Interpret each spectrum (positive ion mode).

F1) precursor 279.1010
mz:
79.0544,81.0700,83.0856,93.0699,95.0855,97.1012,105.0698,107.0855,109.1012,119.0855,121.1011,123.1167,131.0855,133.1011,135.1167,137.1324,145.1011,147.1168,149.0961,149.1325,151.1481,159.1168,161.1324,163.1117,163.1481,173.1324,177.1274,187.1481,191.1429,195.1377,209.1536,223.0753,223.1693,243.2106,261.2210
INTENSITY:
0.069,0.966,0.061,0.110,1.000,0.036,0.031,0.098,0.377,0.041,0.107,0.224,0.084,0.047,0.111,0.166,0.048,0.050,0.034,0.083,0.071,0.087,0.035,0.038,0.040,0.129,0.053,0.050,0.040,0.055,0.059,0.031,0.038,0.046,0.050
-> Ion formula probably C18H15O3+. Eluted at 5.1 min.

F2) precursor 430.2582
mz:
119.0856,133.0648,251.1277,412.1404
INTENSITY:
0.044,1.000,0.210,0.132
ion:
C9H11+,C9H9O+,C14H19O4+,-
-> Ion formula probably C25H36NO5+. (p = 0.66). Eluted at 5.2 min.

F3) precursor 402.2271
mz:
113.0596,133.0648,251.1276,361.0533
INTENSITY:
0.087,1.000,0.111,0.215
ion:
C6H9O2+,C9H9O+,C14H19O4+,-
-> Ion C23H32NO5+, likely [M+NH4]+ of C23H28O5; structure open. Class: Benzene and substituted derivatives. (p = 0.80). Eluted at 5.2 min.

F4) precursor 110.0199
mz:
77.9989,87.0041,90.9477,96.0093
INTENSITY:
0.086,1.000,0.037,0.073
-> Probably not a sample metabolite as such: magnesium adduct ion, MgC2H4N3O+. A better scan would help confirm this. (p = 0.90). Eluted at 5.1 min.

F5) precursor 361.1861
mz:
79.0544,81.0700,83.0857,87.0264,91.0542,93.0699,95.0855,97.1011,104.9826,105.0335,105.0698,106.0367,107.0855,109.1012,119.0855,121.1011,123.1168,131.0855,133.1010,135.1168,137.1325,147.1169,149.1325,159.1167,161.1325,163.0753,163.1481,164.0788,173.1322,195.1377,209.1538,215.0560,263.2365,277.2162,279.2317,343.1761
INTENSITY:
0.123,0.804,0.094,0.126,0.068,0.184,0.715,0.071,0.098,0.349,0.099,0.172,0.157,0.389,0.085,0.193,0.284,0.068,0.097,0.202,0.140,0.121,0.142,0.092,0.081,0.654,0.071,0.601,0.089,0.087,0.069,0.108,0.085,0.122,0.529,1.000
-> Neutral losses: H2O to 343.1761. Tentative formulas, best first: C18H25N4O4+ (87% of fragment height). Top candidate: [M+H]+ of C18H24N4O4. Assuming C18H25N4O4+: fragment formulas: 343.1761 C18H23N4O3+, 215.0560 C10H7N4O2+, 209.1538 C13H21O2+, 195.1377 C12H19O2+, 173.1322 C13H17+, 163.1481 C12H19+, 163.0753 C10H11O2+, 161.1325 C12H17+, 159.1167 C12H15+, 149.1325 C11H17+, 147.1169 C11H15+, 137.1325 C10H17+, 135.1168 C10H15+, 133.1010 C10H13+, 131.0855 C10H11+, 123.1168 C9H15+, 121.1011 C9H13+, 119.0855 C9H11+, 109.1012 C8H13+, 107.0855 C8H11+, 105.0698 C8H9+, 105.0335 C7H5O+, 97.1011 C7H13+, 95.0855 C7H11+, 93.0699 C7H9+, 91.0542 C7H7+, 83.0857 C6H11+, 81.0700 C6H9+, 79.0544 C6H7+. Eluted at 5.3 min.

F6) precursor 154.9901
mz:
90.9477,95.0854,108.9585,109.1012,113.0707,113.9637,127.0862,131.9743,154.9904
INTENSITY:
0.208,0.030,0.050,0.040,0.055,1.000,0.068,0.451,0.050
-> Likely inorganic or metal-containing ion. (p = 0.80). Eluted at 5.2 min.

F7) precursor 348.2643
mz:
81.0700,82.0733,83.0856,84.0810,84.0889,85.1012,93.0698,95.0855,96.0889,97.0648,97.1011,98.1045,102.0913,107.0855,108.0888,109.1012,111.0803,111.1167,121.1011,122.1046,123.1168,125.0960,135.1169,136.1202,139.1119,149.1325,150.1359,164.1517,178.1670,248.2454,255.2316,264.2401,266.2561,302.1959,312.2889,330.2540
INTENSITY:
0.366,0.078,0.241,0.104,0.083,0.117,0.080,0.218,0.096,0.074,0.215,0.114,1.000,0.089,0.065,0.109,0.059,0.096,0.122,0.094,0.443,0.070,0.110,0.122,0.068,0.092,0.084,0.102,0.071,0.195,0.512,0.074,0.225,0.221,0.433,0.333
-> Neutral losses: H2O to 330.2540. Tentative formulas, best first: C20H34N3O2+ (69% of fragment height). Top candidate: [M+H]+ of C20H33N3O2. Assuming C20H34N3O2+: peaks explained: 330.2540 C20H32N3O+, 255.2316 C16H31O2+, 149.1325 C11H17+, 139.1119 C9H15O+, 135.1169 C10H15+, 125.0960 C8H13O+, 123.1168 C9H15+, 121.1011 C9H13+, 111.1167 C8H15+, 111.0803 C7H11O+, 109.1012 C8H13+, 107.0855 C8H11+, 102.0913 C5H12NO+, 97.1011 C7H13+, 97.0648 C6H9O+, 95.0855 C7H11+, 93.0698 C7H9+, 85.1012 C6H13+, 84.0810 C5H10N+, 83.0856 C6H11+, 81.0700 C6H9+. Eluted at 5.0 min.

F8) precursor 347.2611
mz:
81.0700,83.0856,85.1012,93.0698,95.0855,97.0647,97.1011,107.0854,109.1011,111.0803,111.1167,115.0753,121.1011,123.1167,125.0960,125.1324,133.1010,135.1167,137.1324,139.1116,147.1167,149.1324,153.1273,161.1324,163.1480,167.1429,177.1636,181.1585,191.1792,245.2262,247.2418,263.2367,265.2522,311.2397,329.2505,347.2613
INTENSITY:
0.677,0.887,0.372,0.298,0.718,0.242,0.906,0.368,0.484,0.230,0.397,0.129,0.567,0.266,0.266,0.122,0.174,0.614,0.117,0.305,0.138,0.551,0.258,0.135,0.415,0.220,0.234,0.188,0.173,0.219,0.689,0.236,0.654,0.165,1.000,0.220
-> Neutral losses: H2O to 329.2505, 2 H2O to 311.2397. Tentative formulas, best first: C19H39O3S+ (100% of fragment height). Top candidate: [M+H]+ of C19H38O3S. Assuming C19H39O3S+: assigned ions: 329.2505 C19H37O2S+, 311.2397 C19H35OS+, 265.2522 C18H33O+, 263.2367 C18H31O+, 247.2418 C18H31+, 245.2262 C18H29+, 181.1585 C12H21O+, 177.1636 C13H21+, 167.1429 C11H19O+, 163.1480 C12H19+, 161.1324 C12H17+, 153.1273 C10H17O+, 149.1324 C11H17+, 147.1167 C11H15+, 139.1116 C9H15O+, 137.1324 C10H17+, 135.1167 C10H15+, 133.1010 C10H13+, 125.1324 C9H17+, 125.0960 C8H13O+, 123.1167 C9H15+, 121.1011 C9H13+, 115.0753 C6H11O2+, 111.1167 C8H15+, 111.0803 C7H11O+, 109.1011 C8H13+, 107.0854 C8H11+, 97.1011 C7H13+, 97.0647 C6H9O+, 95.0855 C7H11+, 93.0698 C7H9+, 85.1012 C6H13+, 83.0856 C6H11+, 81.0700 C6H9+. Eluted at 5.1 min.

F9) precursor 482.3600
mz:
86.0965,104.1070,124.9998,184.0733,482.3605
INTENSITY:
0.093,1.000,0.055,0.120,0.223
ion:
C5H12N+,C5H14NO+,C2H6O4P+,C5H15NO4P+,precursor
-> Probably LPC O-16:0, C24H52NO6P, as [M+H]+. (p = 0.84). Eluted at 5.2 min.

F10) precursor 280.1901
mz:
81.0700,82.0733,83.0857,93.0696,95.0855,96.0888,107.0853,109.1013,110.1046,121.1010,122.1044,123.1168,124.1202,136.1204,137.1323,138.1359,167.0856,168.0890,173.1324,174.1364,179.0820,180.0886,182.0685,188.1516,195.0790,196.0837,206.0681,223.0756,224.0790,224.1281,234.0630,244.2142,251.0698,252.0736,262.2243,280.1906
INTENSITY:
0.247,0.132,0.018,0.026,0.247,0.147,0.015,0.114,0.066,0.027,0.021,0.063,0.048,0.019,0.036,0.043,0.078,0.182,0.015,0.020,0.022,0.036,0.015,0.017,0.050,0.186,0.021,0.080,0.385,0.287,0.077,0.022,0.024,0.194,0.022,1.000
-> Ion formula probably C16H26NO3+. Another ion of the same compound would help confirm this. Eluted at 5.1 min.

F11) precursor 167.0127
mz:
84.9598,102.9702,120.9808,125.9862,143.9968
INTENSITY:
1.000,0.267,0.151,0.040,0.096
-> Likely inorganic or metal-containing ion. (p = 0.80). Eluted at 5.3 min.

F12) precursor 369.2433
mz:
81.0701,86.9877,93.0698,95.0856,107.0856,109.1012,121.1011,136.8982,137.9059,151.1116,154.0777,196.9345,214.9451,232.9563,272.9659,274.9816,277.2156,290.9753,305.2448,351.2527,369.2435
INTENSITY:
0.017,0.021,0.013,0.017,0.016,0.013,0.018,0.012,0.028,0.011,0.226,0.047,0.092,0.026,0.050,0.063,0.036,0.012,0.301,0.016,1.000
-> Low-mass fragments fit 121.1011 C9H13+, 107.0856 C8H11+, 95.0856 C7H11+, 81.0701 C6H9+. Eluted at 5.1 min.

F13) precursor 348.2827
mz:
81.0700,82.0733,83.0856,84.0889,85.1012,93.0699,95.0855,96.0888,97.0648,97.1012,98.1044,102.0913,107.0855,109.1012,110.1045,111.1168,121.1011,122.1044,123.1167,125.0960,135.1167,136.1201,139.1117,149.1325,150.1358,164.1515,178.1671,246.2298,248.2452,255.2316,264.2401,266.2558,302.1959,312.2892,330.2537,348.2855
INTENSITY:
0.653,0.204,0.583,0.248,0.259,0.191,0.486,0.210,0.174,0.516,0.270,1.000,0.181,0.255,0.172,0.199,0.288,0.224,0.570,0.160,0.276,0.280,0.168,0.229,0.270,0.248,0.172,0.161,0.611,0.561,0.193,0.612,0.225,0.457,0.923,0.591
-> Low-mass fragments fit 135.1167 C10H15+, 123.1167 C9H15+, 121.1011 C9H13+, 111.1168 C8H15+, 109.1012 C8H13+, 107.0855 C8H11+, 102.0913 C5H12NO+, 97.1012 C7H13+, 97.0648 C6H9O+, 95.0855 C7H11+, 93.0699 C7H9+, 85.1012 C6H13+, 83.0856 C6H11+, 81.0700 C6H9+. Eluted at 5.1 min.

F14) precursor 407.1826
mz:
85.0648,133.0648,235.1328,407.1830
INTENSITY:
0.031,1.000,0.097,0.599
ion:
-,C9H9O+,C14H19O3+,precursor
-> Ion formula probably C23H28NaO5+. Class: Benzene and substituted derivatives. (p = 0.76). Eluted at 5.2 min.

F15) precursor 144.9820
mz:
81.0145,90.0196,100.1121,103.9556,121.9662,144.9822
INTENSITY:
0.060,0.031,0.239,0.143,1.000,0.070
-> Likely inorganic or metal-containing ion. A better scan would help confirm this. (p = 0.78). Eluted at 5.1 min.

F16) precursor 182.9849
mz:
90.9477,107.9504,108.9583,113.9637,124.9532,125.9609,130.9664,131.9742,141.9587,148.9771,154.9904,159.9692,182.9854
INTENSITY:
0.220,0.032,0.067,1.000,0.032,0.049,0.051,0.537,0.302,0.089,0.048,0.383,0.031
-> Likely inorganic or metal-containing ion. (p = 0.80). Eluted at 5.2 min.

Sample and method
Species: Homo sapiens
MS platform: Q Exactive
Sample: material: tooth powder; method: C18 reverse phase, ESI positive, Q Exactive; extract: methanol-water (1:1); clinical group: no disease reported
Data set: phase2 1000 teeth
